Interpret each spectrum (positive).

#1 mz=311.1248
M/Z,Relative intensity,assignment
84.044,19,C4H6NO+
84.081,3,
86.097,3,
91.054,6,C7H7+ benzyl/tropylium
95.049,3,
102.054,3,
110.070,3,
115.088,2,
116.071,3,
118.068,1,
119.048,19,C8H7O+
120.081,6,
121.063,2,
123.043,45,C7H7O2+
124.048,4,
127.091,1,
129.103,7,
130.050,7,C5H8NO3+
130.085,4,
136.075,100,C8H10NO+ tyrosine immonium
137.078,10,
143.118,2,
147.043,29,C9H7O2+
147.111,3,
148.046,3,
155.082,1,
158.094,2,
165.055,54,C9H9O3+
166.056,5,
175.118,5,
182.081,12,C9H12NO3+
201.104,1,
202.086,13,C12H12NO2+
203.091,2,
248.092,10,C13H14NO4+ loss of CH5NO2
294.097,3,
[M+H]+ of C14H18N2O6, probably Glutamyltyrosine, NC(CCC(=O)NC(Cc1ccc(O)cc1)C(=O)O)C(=O)O. Class: Carboxylic acids and derivatives. (p = 0.87). Retention 34 s.
Chance of each structure for C14H18N2O6 [M+H]+: Glutamyltyrosine, NC(CCC(=O)NC(Cc1ccc(O)cc1)C(=O)O)C(=O)O (0.87); other (0.13)

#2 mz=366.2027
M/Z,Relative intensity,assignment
74.060,5,C3H8NO+
84.041,5,
86.096,11,C5H12N+
110.071,9,C5H8N3+
112.073,5,
119.048,11,C8H7O+
120.081,30,
121.082,5,
129.102,5,
130.087,23,C6H12NO2+
136.075,100,C8H10NO+
137.077,7,
171.079,5,
175.117,10,
186.093,6,
201.124,5,
209.138,5,C9H21O5+
216.103,7,
217.081,6,C8H13N2O5+
223.154,9,C10H23O5+
312.167,6,
[M+H]+ of C18H27N3O5; a weak lead is Tyr-Leu-Ala, CC(C)CC(NC(=O)C(N)Cc1ccc(O)cc1)C(=O)NC(C)C(=O)O or something close to it. Class: Polypeptides. (p = 0.51). Retention 108 s.

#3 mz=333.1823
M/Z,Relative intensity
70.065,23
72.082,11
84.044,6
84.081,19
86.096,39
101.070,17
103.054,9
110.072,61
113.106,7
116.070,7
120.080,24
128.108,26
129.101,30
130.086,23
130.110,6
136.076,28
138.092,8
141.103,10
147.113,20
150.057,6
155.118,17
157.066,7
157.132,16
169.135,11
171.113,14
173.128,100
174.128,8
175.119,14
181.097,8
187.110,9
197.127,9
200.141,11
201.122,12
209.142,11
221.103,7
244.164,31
Fragments with one fitting formula: 174.128 C12H16N+, 173.128 C8H17N2O2+, 171.113 C8H15N2O2+, 155.118 C8H15N2O+, 138.092 C8H12NO+, 116.070 C5H10NO2+, 103.054 C8H7+, 101.070 C4H9N2O+, 86.096 C5H12N+, 84.081 C5H10N+, 84.044 C4H6NO+, 70.065 C4H8N+. Often a marker: 86.096 (leucine or isoleucine immonium), 84.081 (lysine or pipecolate immonium), 70.065 (proline immonium); isomers are possible. Retention 139 s.

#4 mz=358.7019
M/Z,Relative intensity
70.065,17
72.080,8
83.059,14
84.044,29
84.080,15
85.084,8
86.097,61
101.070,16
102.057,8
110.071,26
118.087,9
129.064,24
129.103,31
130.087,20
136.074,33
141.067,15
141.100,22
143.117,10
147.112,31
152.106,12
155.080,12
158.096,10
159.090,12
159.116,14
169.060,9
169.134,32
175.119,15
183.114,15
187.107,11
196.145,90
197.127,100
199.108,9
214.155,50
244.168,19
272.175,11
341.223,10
Fragments with one fitting formula: 158.096 C11H12N+, 118.087 C5H12NO2+, 110.071 C5H8N3+, 101.070 C4H9N2O+, 86.097 C5H12N+, 84.044 C4H6NO+, 72.080 C4H10N+, 70.065 C4H8N+. Often a marker: 110.071 (histidine immonium), 86.097 (leucine or isoleucine immonium), 84.044 (glutamate or glutamine fragment); isomers are possible. Retention 144 s.

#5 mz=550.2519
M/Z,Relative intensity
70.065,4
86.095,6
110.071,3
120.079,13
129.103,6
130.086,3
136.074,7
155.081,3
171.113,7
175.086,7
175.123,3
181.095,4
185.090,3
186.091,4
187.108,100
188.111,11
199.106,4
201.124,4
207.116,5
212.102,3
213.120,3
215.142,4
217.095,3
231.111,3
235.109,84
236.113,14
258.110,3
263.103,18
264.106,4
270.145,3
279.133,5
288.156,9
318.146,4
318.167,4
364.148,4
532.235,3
Likely formula C25H35N5O9 ([M+H]+, ion C25H36N5O9+). Retention 160 s.

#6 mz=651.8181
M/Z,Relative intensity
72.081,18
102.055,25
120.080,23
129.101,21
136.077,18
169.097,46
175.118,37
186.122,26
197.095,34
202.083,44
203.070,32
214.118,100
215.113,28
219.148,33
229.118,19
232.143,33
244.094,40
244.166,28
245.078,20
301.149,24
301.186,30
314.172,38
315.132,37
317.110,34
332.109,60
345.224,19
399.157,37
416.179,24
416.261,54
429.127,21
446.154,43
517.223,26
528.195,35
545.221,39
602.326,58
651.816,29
Fragments with one fitting formula: 102.055 C4H8NO2+, 72.081 C4H10N+. Retention 169 s.

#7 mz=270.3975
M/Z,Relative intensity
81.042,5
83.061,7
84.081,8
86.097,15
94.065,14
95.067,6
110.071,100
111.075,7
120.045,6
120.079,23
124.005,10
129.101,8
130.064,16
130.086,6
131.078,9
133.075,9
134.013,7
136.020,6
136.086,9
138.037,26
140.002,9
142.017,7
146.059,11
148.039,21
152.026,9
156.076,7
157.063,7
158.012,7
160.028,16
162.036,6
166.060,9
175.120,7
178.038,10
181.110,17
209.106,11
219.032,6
Not annotated. Retention 177 s.

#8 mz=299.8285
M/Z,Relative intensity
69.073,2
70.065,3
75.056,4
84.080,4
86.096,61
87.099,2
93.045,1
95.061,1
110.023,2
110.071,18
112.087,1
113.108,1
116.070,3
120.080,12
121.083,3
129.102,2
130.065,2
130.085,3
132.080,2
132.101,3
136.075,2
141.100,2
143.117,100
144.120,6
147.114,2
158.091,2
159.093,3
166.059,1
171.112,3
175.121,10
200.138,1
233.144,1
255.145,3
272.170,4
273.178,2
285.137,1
Fragments with one fitting formula: 86.096 C5H12N+. Often a marker: 86.096 (leucine or isoleucine immonium); isomers are possible. Retention 180 s.

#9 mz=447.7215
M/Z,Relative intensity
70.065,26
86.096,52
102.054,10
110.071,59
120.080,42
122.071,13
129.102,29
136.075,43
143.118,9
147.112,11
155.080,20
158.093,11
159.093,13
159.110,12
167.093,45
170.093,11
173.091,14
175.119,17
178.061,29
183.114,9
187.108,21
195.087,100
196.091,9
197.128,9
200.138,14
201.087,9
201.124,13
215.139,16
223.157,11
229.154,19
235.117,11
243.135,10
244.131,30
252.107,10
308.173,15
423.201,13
Fragments with one fitting formula: 147.112 C6H15N2O2+, 143.118 C7H15N2O+, 122.071 C6H8N3+, 110.071 C5H8N3+, 102.054 C4H8NO2+, 86.096 C5H12N+, 70.065 C4H8N+. Often a marker: 110.071 (histidine immonium), 70.065 (proline immonium); isomers are possible. Retention 184 s.

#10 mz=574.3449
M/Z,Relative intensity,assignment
86.097,56,C5H12N+
132.076,10,C4H10N3O2+
136.075,11,C8H10NO+
183.113,12,C9H15N2O2+
183.149,11,C10H19N2O+
185.092,17,C8H13N2O3+
197.129,15,C10H17N2O2+
199.180,100,C11H23N2O+
200.140,13,
200.184,12,
201.122,12,
203.103,94,C8H15N2O4+
204.105,10,
211.145,11,
213.087,15,C9H13N2O4+
215.140,29,
226.120,32,C12H18O4+•
227.176,58,C12H23N2O2+
229.119,43,
229.155,13,C11H21N2O3+
230.119,14,
231.098,100,C9H15N2O5+
243.132,20,C9H17N5O3+•
247.129,12,C10H19N2O5+
310.214,12,
327.166,13,
328.222,19,C16H30N3O4+
330.165,15,C14H24N3O6+
348.177,36,
349.181,9,
439.256,10,
440.252,12,C25H34N3O4+
458.263,24,C25H36N3O5+
459.265,9,
571.345,24,
572.346,14,
Best ion formula, uncertain: C26H48N5O9+. (p = 0.69). Retention 185 s.

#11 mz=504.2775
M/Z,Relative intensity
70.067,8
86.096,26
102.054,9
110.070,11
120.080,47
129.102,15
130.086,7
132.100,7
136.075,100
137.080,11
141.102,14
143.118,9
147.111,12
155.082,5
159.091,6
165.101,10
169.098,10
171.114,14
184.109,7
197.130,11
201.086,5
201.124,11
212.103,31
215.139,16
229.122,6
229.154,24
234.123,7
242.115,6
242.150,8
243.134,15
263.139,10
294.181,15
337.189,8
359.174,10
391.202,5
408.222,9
Fragments with one fitting formula: 159.091 C10H11N2+, 143.118 C7H15N2O+, 141.102 C7H13N2O+, 136.075 C8H10NO+, 86.096 C5H12N+. Often a marker: 136.075 (tyrosine immonium), 86.096 (leucine or isoleucine immonium); isomers are possible. Retention 197 s.

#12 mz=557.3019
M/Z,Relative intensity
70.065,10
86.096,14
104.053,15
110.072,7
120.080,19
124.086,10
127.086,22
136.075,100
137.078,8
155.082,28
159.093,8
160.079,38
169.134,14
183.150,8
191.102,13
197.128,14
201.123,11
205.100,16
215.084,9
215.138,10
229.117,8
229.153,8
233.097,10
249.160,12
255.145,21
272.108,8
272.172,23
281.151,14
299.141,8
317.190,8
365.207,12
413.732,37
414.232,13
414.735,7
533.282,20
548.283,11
Fragments with one fitting formula: 169.134 C9H17N2O+, 155.082 C7H11N2O2+, 124.086 C6H10N3+, 86.096 C5H12N+, 70.065 C4H8N+. Retention 198 s.

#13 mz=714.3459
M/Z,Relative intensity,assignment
70.064,7,C4H8N+
72.081,4,C4H10N+
86.097,7,C5H12N+
104.054,4,
110.071,6,C5H8N3+
129.102,3,
136.077,6,
155.118,22,C8H15N2O+
158.099,4,
183.149,7,C10H19N2O+
185.164,23,C10H21N2O+
198.126,4,
203.122,50,
204.127,5,
211.144,4,
213.159,10,C11H21N2O2+
215.140,5,
226.120,12,C12H18O4+•
229.155,100,C11H21N2O3+
230.159,12,
231.116,27,C18H15+
239.113,9,
247.076,4,
270.147,4,
328.186,6,C15H26N3O5+
344.199,4,
346.144,6,
354.173,9,C10H24N7O7+
383.230,4,
387.226,6,
409.243,4,
452.227,4,
532.295,6,C23H42N5O9+
540.805,18,
541.307,13,
597.353,4,
Likely formula C34H47N7O10 ([M+H]+, ion C34H48N7O10+). This scan alone may not settle the call. (p = 0.81). Retention 203 s.

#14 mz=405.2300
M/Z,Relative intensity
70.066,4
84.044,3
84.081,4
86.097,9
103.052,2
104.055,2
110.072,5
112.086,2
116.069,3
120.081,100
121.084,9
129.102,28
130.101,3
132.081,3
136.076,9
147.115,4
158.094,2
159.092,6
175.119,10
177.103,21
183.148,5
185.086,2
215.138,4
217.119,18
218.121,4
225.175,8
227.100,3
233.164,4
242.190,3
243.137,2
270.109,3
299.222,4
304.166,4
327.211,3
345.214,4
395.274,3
Fragments with one fitting formula: 159.092 C10H11N2+, 136.076 C8H10NO+, 86.097 C5H12N+. Retention 211 s.

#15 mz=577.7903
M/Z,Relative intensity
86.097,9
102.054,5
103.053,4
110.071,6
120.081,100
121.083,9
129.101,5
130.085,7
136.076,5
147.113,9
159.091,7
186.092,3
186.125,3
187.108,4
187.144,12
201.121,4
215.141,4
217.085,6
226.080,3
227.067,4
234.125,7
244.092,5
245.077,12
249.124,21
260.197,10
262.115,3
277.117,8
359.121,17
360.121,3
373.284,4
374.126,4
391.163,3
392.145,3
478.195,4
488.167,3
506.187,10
Fragments with one fitting formula: 159.091 C10H11N2+, 147.113 C6H15N2O2+, 110.071 C5H8N3+, 86.097 C5H12N+. Retention 218 s.

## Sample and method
Organism or sample type: Mus musculus
Mass spectrometer: impact
Method: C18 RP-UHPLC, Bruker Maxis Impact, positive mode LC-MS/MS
